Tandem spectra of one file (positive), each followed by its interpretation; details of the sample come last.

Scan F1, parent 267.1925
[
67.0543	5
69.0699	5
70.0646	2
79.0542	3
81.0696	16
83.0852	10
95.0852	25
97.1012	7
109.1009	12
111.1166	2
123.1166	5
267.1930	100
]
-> Low-mass fragments fit 111.1166 C8H15+, 97.1012 C7H13+, 83.0852 C6H11+, 69.0699 C5H9+, 67.0543 C5H7+. Elutes at 706 s.

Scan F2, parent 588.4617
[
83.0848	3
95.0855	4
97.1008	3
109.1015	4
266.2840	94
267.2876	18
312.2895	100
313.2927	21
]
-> Formula candidates: C36H62NO5+, score 0.58. Under C36H62NO5+: peaks explained: 312.2895 C19H38NO2+, 266.2840 C18H36N+, 109.1015 C8H13+. Elutes at 709 s.

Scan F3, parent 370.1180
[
70.0651	5
88.0752	3
181.0759	4
211.0492	3
225.0657	12 (C13H9N2O2+)
226.0689	3
255.0913	4 (C18H11N2+)
281.0952	3
282.1030	55 (C19H12N3+ (loss of C3H4O3))
283.1055	13
310.0974	100 (C20H12N3O+ (loss of C2H4O2))
311.1005	20
328.1075	5 (C20H14N3O2+ (loss of C2H2O))
338.0929	12 (C21H12N3O2+ (loss of CH4O))
339.0963	3
351.3351	2
356.1029	10 (C21H14N3O3+ (loss of CH2))
370.1183	66 (C22H16N3O3+ precursor)
]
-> [M+H]+ of C22H15N3O3; a weak lead is COC(=O)c1cc2c([nH]c3ccccc32)c(C(=O)c2c[nH]c3ccccc23)n1 or something close to it. Estimated probability 0.51. Elutes at 710 s.
Ranked candidates for C22H15N3O3 [M+H]+: COC(=O)c1cc2c([nH]c3ccccc32)c(C(=O)c2c[nH]c3ccccc23)n1, p=41%; COC(=O)c1cc2c([nH]c3ccccc32)c(=O)c(-c2c[nH]c3ccccc23)n1 (in silico), p=6%; something else, p=53%

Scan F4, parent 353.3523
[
69.0695	3 (C5H9+)
86.0963	58 (C5H12N+)
353.3526	100 (C22H45N2O+ precursor)
]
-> Likely formula C22H44N2O ([M+H]+, ion C22H45N2O+). This scan alone may not settle the call. Estimated probability 0.89. Elutes at 715 s.

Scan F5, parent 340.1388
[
86.0964	22 (C5H12N+)
114.0911	2
118.0498	24 (C4H8NO3+)
131.1180	3
149.0230	100 (C8H5O3+)
150.0275	7
176.0459	4
205.0871	4 (C12H13O3+)
266.0640	3
]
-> Ion formula probably C16H22NO7+. Estimated probability 0.73. Elutes at 730 s.

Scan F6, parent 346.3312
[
71.0856	1
74.0599	2 (C3H8NO+)
88.0755	21 (C4H10NO+)
118.0862	5 (C5H12NO2+)
122.0810	3 (C4H12NO3+)
298.3104	30 (C19H40NO+ (loss of CH4O2))
299.3148	6
328.3225	1 (C20H42NO2+ (loss of H2O))
346.3313	100 (C20H44NO3+ precursor)
]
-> [M+H]+ of C20H43NO3; a weak lead is N,N-bis(2-hydroxyethyl)hexadecan-1-amine oxide, CCCCCCCCCCCCCCCC[N+]([O-])(CCO)CCO or something close to it. Estimated probability 0.59. Elutes at 732 s.
Ranked candidates for C20H43NO3 [M+H]+: N,N-bis(2-hydroxyethyl)hexadecan-1-amine oxide, CCCCCCCCCCCCCCCC[N+]([O-])(CCO)CCO, p=59%; something else, p=41%

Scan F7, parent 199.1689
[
70.0656	9
72.0810	7
73.0284	100 (C3H5O2+)
83.0853	6 (C6H11+)
95.0861	5 (C7H11+)
97.1008	7 (C7H13+)
98.0596	8
154.0734	9
169.0752	6
169.1336	7
197.0700	7
197.1278	52
199.1688	26 (C12H23O2+ precursor)
]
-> Likely the lipid FA 12:1 (C12H22O2, [M+H]+). Estimated probability 0.84. Elutes at 738 s.

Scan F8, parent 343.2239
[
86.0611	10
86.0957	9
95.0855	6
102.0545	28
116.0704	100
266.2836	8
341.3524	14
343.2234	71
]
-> Composition C20H32NaO3+; not identified further. This scan alone may not settle the call. Much of the strong signal is not assigned to this ion. Elutes at 741 s.

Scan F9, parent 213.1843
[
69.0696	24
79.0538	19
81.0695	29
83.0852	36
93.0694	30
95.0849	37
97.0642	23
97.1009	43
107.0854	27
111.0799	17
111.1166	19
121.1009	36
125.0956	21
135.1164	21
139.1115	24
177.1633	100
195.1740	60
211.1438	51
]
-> Precursor loses H2O to 195.1740, 2 H2O to 177.1633. Low-mass fragments fit 111.1166 C8H15+, 97.1009 C7H13+, 95.0849 C7H11+, 83.0852 C6H11+, 81.0695 C6H9+, 69.0696 C5H9+. Elutes at 744 s.

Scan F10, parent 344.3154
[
84.0446	1
86.0595	4 (C4H8NO+)
98.0602	2
98.0964	3 (C6H12N+)
102.0547	19 (C4H8NO2+)
116.0702	49 (C5H10NO2+)
117.0733	3
266.2842	5 (C18H36N+ (loss of C2H6O3))
267.2874	2
326.3061	2
344.3152	100 (C20H42NO3+ precursor)
]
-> Likely CCCCCCCCCCCCCCCCNC(C(=O)O)C(C)O or a close isomer (C20H41NO3, [M+H]+). Estimated probability 0.84. Elutes at 745 s.
Ranked candidates for C20H41NO3 [M+H]+: CCCCCCCCCCCCCCCCNC(C(=O)O)C(C)O, p=84%; something else, p=16%

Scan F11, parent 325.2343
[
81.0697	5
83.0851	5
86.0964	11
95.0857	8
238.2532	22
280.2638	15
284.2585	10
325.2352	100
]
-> Low-mass fragments fit 95.0857 C7H11+, 86.0964 C5H12N+, 83.0851 C6H11+, 81.0697 C6H9+. Elutes at 783 s.

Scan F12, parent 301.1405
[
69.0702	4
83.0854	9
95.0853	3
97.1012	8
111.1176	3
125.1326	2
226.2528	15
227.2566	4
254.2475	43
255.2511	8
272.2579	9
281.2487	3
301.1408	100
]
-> Ion formula probably C16H22NaO4+. This scan alone may not settle the call. Elutes at 795 s.

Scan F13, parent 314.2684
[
83.0857	5 (C6H11+)
97.1011	4
226.2530	100 (C15H32N+ (loss of C3H4O3))
227.2565	15
268.2634	23 (C17H34NO+ (loss of CH2O2))
269.2661	4
272.2585	17 (C16H34NO2+ (loss of C2H2O))
273.2622	3
312.2899	10
314.2694	3 (C18H36NO3+ precursor)
]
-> [M+H]+ of C18H35NO3; a weak lead is 2-acetamidohexadecanoic acid, CCCCCCCCCCCCCCC(NC(C)=O)C(=O)O or something close to it. Estimated probability 0.68. Elutes at 801 s.
Ranked candidates for C18H35NO3 [M+H]+: 2-acetamidohexadecanoic acid, CCCCCCCCCCCCCCC(NC(C)=O)C(=O)O, p=68%; 2-acetamido-4-hexyldecanoic acid, CCCCCCC(CCCCCC)CC(NC(C)=O)C(=O)O, p=4%; something else, p=28%

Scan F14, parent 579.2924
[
301.1411	100 (C16H22NaO4+)
302.1437	17
]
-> Composition C32H44NaO8+; not identified further. Estimated probability 0.91. Elutes at 809 s.

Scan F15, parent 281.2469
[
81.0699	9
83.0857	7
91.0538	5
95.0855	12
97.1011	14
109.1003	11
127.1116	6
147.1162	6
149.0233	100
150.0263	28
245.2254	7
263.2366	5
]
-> Low-mass fragments fit 109.1003 C8H13+, 97.1011 C7H13+, 95.0855 C7H11+, 83.0857 C6H11+, 81.0699 C6H9+. Elutes at 810 s.

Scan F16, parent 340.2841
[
67.0547	3
81.0703	6 (C6H9+)
83.0855	6 (C6H11+)
95.0854	12 (C7H11+)
97.1013	5 (C7H13+)
109.1008	6 (C8H13+)
123.1172	4
252.2684	100 (C17H34N+ (loss of C3H4O3))
253.2715	17
294.2790	47 (C19H36NO+ (loss of CH2O2))
295.2833	9
298.2739	34 (C18H36NO2+ (loss of C2H2O))
299.2766	4
322.2729	3
340.2848	19 (C20H38NO3+ precursor)
]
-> [M+H]+ of C20H37NO3; a weak lead is 2-acetamidooctadec-9-enoic acid, CCCCCCCCC=CCCCCCCC(NC(C)=O)C(=O)O or something close to it. Estimated probability 0.60. Elutes at 822 s.
Ranked candidates for C20H37NO3 [M+H]+: 2-acetamidooctadec-9-enoic acid, CCCCCCCCC=CCCCCCCC(NC(C)=O)C(=O)O, p=60%; something else, p=40%

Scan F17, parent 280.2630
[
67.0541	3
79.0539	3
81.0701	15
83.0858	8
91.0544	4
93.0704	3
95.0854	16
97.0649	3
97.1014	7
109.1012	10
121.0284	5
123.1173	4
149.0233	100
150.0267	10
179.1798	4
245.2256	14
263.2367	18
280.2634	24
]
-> Composition C18H34NO+; not identified further. Much of the strong signal is not assigned to this ion. Elutes at 825 s.

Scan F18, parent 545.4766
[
69.0696	6 (C5H9+)
83.0853	19 (C6H11+)
85.1010	3
97.1010	30 (C7H13+)
98.1046	3
111.1169	17 (C8H15+)
125.1325	10 (C9H17+)
139.1481	5 (C10H19+)
153.1637	2
227.2368	100 (C15H31O+)
228.2402	16
245.2475	3
273.2426	4
]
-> Ion formula probably C32H65O6+. This ion alone may not settle the call. Estimated probability 0.76. Elutes at 835 s.

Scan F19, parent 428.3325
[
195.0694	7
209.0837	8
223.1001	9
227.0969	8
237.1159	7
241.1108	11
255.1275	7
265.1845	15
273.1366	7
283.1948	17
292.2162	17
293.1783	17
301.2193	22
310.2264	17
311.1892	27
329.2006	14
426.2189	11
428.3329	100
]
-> No confident match or formula. Elutes at 835 s.

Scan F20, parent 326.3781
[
186.2212	28 (C12H28N+)
187.2260	5
240.2677	6 (C16H34N+ (loss of C6H14))
326.3781	100 (C22H48N+ precursor)
]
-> Likely Didecyl-dimethylammonium, CCCCCCCCCC[N+](C)(C)CCCCCCCCCC or a close isomer (C22H48N, [M]+). Estimated probability 0.71. Elutes at 845 s.
Ranked candidates for C22H48N [M]+: Didecyl-dimethylammonium, CCCCCCCCCC[N+](C)(C)CCCCCCCCCC, p=71%; something else, p=29%

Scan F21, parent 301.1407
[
67.0543	5 (C5H7+)
81.0695	22 (C6H9+)
83.0854	11 (C6H11+)
93.0705	3 (C7H9+)
95.0856	42 (C7H11+)
96.0889	5
97.1013	10 (C7H13+)
109.1011	26 (C8H13+)
110.1043	3
111.1168	5 (C8H15+)
123.1165	12 (C9H15+)
137.1323	9 (C10H17+)
151.1471	4 (C11H19+)
235.2420	11
236.2455	3
253.2524	9
301.1411	100 (C16H22NaO4+ precursor)
]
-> Ion formula probably C16H22NaO4+. Estimated probability 0.55. Elutes at 857 s.

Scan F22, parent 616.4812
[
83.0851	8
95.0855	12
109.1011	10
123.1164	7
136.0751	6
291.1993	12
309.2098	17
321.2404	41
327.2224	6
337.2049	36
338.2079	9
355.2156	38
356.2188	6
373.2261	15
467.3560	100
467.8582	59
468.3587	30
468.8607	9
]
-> Low-mass fragments fit 123.1164 C9H15+, 109.1011 C8H13+, 95.0855 C7H11+, 83.0851 C6H11+. Elutes at 858 s.

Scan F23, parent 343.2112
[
68.9981	5
111.0077	30 (C5H3O3+)
139.0027	100
140.0062	8
157.0130	99 (C6H5O5+)
158.0161	7
213.0755	16 (C10H13O5+)
269.1364	4 (C14H21O5+ (loss of C4H10O))
]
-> [M+H]+ of C18H30O6; a weak lead is tributyl (Z)-prop-1-ene-1,2,3-tricarboxylate, CCCCOC(=O)C=C(CC(=O)OCCCC)C(=O)OCCCC or something close to it. Likely class: Carboxylic acids and derivatives. Estimated probability 0.52. Elutes at 866 s.

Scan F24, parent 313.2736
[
81.0698	5 (C6H9+)
83.0859	4 (C6H11+)
85.1011	7 (C6H13+)
95.0860	7 (C7H11+)
109.1017	4 (C8H13+)
123.1171	3 (C9H15+)
131.0008	4
239.2358	4 (C16H31O+ (loss of C3H6O2))
256.2634	11
257.2477	4 (C16H33O2+ (loss of C3H4O))
313.2737	100 (C19H37O3+ precursor)
]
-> Composition C19H37O3+; not identified further. Estimated probability 1.00. Elutes at 866 s.

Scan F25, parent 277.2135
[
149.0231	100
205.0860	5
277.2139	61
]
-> Composition C16H30NaO2+; not identified further. This ion alone may not settle the call. Much of the strong signal is not assigned to this ion. Elutes at 875 s.

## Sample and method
Organism or sample type: Burkholderia
Mass spectrometer: impact
Sample metadata: strain: Burkholderia cenocepacia K56-2; extract: ethyl acetate; medium: LB; time: 48 h
Project: Burkholderia trimethoprim LB
